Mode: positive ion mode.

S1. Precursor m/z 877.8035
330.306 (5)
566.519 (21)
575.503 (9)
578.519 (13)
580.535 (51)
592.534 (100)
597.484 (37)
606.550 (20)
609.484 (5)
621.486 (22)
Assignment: Tentative composition C55H106NO6+. The selected precursor is its M+1 isotope peak. The spectrum may be mixed. Retention 11.7 min. Collision energy 23.

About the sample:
Sample origin: Homo sapiens
Instrument: Thermo Orbitrap Exploris 240
Study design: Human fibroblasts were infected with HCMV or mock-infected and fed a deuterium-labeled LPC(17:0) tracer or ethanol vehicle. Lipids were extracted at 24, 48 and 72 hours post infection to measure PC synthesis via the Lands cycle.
Sample: strain: HFF-hTERT fibroblasts; treatment: HCMV infection (TB40/E-GFP); material: cultured fibroblast cells; time: 72 hours post infection; chromatography: Reversed phase; Phenomenex Kinetex C18 (100 x 2.1mm,2.6um)
Data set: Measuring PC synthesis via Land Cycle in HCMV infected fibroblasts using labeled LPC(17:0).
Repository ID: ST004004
